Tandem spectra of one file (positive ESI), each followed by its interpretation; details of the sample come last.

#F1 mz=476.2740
strong (>30%): 313.276 433.231 [C19H39NaO7P+ (loss of C2H5N)] 434.239
medium (5-30%): 195.000 213.135 217.928 304.938 397.181 415.223 [C19H37NaO6P+ (loss of C2H7NO)] 433.162 436.243 437.955 441.076 473.195
Assignment: A weak lead: LPE 16:0, C21H44NO7P, [M+Na]+. Confidence 0.56. Observed at 6.5 min.

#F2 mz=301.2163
strong (>30%): 173.133 [C13H17+] 185.132 [C14H17+] 199.149
medium (5-30%): 173.204 181.103 185.171 186.135 197.136 213.162 214.169 223.149 [C17H19+ (loss of C3H10O2)] 241.194 [C18H25+ (loss of C2H4O2)] 255.213 265.195 [C20H25+ (loss of 2 H2O)]
Assignment: Ion formula C20H29O2+; adduct and structure open. This scan alone may not settle the call. Confidence 0.97. Observed at 7.2 min.
Structure candidates for C20H28O2 [M+H]+, most likely first: dehydroabietic acid, CC(C)c1ccc2c(c1)CCC1C(C)(C(=O)O)CCCC21C, p=0.09 | CC(C)c1ccc2c(c1)CCC1C(C)(OC=O)CCCC21C, p=0.05 | C=C1CC2C1CC=C1C2CCC2C(C)(C(=O)O)CCCC12C, p=0.03 | something else, p=0.83

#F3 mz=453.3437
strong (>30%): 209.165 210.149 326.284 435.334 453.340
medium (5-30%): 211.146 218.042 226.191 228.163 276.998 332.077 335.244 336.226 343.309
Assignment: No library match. Candidate ion formulas, none certain: C24H45N4O4+ (62% of fragment height). If right, neutral C24H44N4O4, [M+H]+. Under C24H45N4O4+: fragments: 435.334 C24H43N4O3+, 343.309 C23H39N2+, 336.226 C18H30N3O3+, 335.244 C18H31N4O2+, 326.284 C23H36N+, 226.191 C12H24N3O+, 210.149 C12H20NO2+, 209.165 C12H21N2O+. Neutral losses: H2O to 435.334. Observed at 3.3 min.

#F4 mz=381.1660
strong (>30%): 222.076 [C11H12NO4+]
medium (5-30%): 179.057 [C9H9NO3+•] 180.065 [C9H10NO3+] 204.068 [C14H8N2+•] 210.982 223.073 244.969 292.924 335.963 337.208 342.238 348.150 359.262 363.181
Assignment: Ion formula probably C18H25N2O7+. This scan alone may not settle the call. Confidence 0.69. Observed at 3.3 min.

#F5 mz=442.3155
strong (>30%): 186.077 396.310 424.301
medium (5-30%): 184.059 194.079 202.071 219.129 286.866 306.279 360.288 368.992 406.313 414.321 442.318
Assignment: Ion formula probably C24H44NO6+. Observed at 7.0 min.

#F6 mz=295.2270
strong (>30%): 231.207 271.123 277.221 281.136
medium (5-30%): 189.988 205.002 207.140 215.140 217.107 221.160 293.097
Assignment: Ion formula probably C18H31O3+. This scan alone may not settle the call. Some main peaks are unassigned, so the spectrum may be mixed. Observed at 6.9 min.

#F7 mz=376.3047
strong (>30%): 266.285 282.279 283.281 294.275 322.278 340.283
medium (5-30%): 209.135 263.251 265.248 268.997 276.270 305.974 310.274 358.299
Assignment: Ion formula probably C20H42NO5+. Observed at 6.1 min.

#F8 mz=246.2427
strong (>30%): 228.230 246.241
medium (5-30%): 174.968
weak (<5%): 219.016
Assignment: Ion formula probably C14H32NO2+. Observed at 4.6 min.

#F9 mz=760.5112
strong (>30%): 184.073 [C5H15NO4P+] 575.498 576.503
medium (5-30%): 217.168 230.118 [C14H16NO2+] 245.226 [C18H29+] 299.241 327.027 350.261 456.411 524.483 [C36H62NO+] 577.500 583.752 721.112
Assignment: Likely the lipid PS 34:2 (C40H74NO10P, [M+H]+). Confidence 0.75. Observed at 6.9 min.

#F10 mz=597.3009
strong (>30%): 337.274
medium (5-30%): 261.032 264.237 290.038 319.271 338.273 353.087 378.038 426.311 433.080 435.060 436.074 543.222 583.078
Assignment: Ion formula probably C27H50O12P+. This scan alone may not settle the call. Observed at 6.1 min.

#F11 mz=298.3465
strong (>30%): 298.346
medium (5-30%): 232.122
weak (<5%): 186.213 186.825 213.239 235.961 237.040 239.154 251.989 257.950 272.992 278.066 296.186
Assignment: Ion formula probably C20H44N+. Observed at 6.9 min.

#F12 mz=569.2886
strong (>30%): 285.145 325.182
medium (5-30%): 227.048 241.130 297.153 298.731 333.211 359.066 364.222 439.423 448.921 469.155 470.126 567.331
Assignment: Possibly a dimer of the ion at 285.145. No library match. Candidate ion formulas, none certain: C28H45N2O8S+ (63% of fragment height). Observed at 6.9 min.

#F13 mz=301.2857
strong (>30%): 240.231 [C15H30NO+ (loss of C2H7NO)] 241.235
medium (5-30%): 202.040 223.153 240.194
Assignment: Tentatively lauramidopropyl dimethylamine oxide, CCCCCCCCCCCC(=O)NCCC[N+](C)(C)[O-] or a related isomer (C17H36N2O2, [M+H]+). This scan alone may not settle the call. Confidence 0.55. Observed at 5.3 min.
Structure candidates for C17H36N2O2 [M+H]+, most likely first: lauramidopropyl dimethylamine oxide, CCCCCCCCCCCC(=O)NCCC[N+](C)(C)[O-], p=0.55 | something else, p=0.45

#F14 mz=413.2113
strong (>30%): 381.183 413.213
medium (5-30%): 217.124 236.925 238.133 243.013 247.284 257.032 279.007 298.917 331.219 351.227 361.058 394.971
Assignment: Ion formula C15H30N6NaO6+; adduct and structure open. This ion alone may not settle the call. Observed at 4.4 min.

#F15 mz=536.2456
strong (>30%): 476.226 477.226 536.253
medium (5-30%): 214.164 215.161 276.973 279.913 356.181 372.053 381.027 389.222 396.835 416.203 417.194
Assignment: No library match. Formula: undetermined. Neutral losses: C2H4O2 to 476.226, C6H12O6 to 356.181. Observed at 5.7 min.

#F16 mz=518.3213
strong (>30%): 459.248 [C21H41NaO7P+ (loss of C3H9N)]
medium (5-30%): 207.102 [C12H15O3+] 313.273 [C19H37O3+] 314.277 460.249
weak (<5%): 461.242
Assignment: Likely the lipid LPC 16:0 (C24H50NO7P, [M+Na]+). Confidence 0.75. Observed at 6.5 min.

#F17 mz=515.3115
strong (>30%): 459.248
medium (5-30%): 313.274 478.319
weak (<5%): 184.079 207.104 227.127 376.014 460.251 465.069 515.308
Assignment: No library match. Candidate ion formulas, none certain: C29H43N2O6+ (44% of fragment height). Neutral losses: C4H8 to 459.248. Observed at 6.5 min.

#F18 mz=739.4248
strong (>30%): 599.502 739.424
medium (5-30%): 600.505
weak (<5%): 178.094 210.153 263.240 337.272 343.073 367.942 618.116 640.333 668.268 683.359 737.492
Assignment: Ion formula probably C37H64NaO13+. This ion alone may not settle the call. Observed at 7.3 min.

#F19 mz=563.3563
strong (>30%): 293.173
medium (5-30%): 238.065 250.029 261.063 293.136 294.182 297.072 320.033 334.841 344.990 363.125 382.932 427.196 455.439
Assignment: Ion formula probably C30H52NaO8+. This scan alone may not settle the call. Observed at 2.9 min.

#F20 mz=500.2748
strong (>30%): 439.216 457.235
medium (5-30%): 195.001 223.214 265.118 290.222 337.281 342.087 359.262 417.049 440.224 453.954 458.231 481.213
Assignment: Ion formula probably C23H44NNaO7P+. Observed at 6.3 min.

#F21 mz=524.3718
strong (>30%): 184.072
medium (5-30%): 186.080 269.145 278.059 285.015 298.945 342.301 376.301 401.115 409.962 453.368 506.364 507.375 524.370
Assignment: Ion formula C26H55NO7P+; adduct and structure open. Observed at 7.2 min.

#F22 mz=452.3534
strong (>30%): 353.248 [C24H33O2+ (loss of C6H13N)]
medium (5-30%): 191.141 192.150 203.144 231.087 232.112 [C17H14N+] 236.076 257.220 297.185 [C20H25O2+] 302.873 313.266 340.759 354.249 391.205
Assignment: Ion formula probably C30H46NO2+. This scan alone may not settle the call. Confidence 0.74. Observed at 6.4 min.

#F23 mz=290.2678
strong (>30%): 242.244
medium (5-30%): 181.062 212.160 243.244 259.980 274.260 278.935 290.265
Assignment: Ion formula probably C16H36NO3+. This scan alone may not settle the call. Some main peaks are unassigned, so the spectrum may be mixed. Observed at 5.4 min.

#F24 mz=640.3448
strong (>30%): 337.274 [C21H37O3+]
medium (5-30%): 188.091 [C8H14NO4+] 188.115 207.103 271.124 314.285 338.276 366.905 383.218 [C17H36O7P+] 538.301 [C28H44NO9+] 556.305 [C28H47NO8P+ (loss of CH8O4)] 583.371 587.319 [C26H52O12P+ (loss of C3H3N)] 594.446
Assignment: Ion formula probably C29H55NO12P+. Confidence 0.76. Observed at 6.1 min.
Structure candidates for C29H54NO12P [M+H]+, most likely first: Hexosyl LPE 18:2, CCCCCC=CCC=CCCCCCCCC(=O)OC(CO)COP(=O)(O)OCCNC1OC(CO)C(O)C(O)C1O, p=0.20 | CCCCCC=CCC=CCCCCCCCC(=O)OCC(O)COP(=O)(O)OCCNCC1(O)OCC(O)C(O)C1O, p=0.10 | CCCCCC=CCC=CCCCCCCCC(=O)OC(CO)COP(=O)(O)OCCNCC1(O)OCC(O)C(O)C1O, p=0.07 | something else, p=0.63

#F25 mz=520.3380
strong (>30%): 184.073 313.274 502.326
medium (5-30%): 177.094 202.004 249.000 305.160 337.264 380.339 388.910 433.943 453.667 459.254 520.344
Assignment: A weak lead: LPC 18:2, C26H50NO7P, [M+H]+. Observed at 6.4 min.

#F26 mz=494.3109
strong (>30%): 209.116 [C12H17O3+]
medium (5-30%): 174.109 177.088 181.130 184.073 [C9H12O4+•] 190.003 210.127 [C15H16N+] 229.070 [C10H13O6+] 277.089 309.204 [C18H29O4+] 353.161 [C18H25O7+] 354.845 362.019 414.970
Assignment: Ion formula probably C27H44NO7+. Confidence 0.81. Observed at 5.7 min.

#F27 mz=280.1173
strong (>30%): 178.051 [C9H8NO3+] 192.064 234.113 [C13H16NO3+ (loss of CH2O2)]
medium (5-30%): 179.048 190.047 192.094 193.072 [C10H11NO3+•] 235.113 264.992 276.041
weak (<5%): 185.101 260.913
Assignment: Ion C14H18NO5+, likely [M+H]+ of C14H17NO5; structure open. This scan alone may not settle the call. Confidence 0.91. Observed at 3.7 min.

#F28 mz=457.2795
strong (>30%): 211.133 [C12H19O3+] 229.141
medium (5-30%): 175.076 [C11H11O2+] 193.127 203.119 212.137 221.082 [C12H13O4+] 257.162 260.971 285.224 293.178 339.212 340.981 439.265
Assignment: Ion formula C24H41O8+; adduct and structure open. This scan alone may not settle the call. Confidence 0.93. Observed at 6.8 min.

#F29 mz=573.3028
strong (>30%): 313.274 [C19H37O3+] 314.276
medium (5-30%): 314.311 315.280 337.210 340.298 347.179 350.056 416.936 420.383 428.379 436.295 446.210 491.134
Assignment: A weak lead: LPI 16:0, C25H49O12P, [M+H]+. Confidence 0.65. Observed at 6.3 min.

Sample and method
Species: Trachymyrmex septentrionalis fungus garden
Acquired on: maXis
Material: fungus garden
Extract: dichloromethane/methanol
Method: C18 reversed phase, ESI, maXis Q-TOF
Dataset: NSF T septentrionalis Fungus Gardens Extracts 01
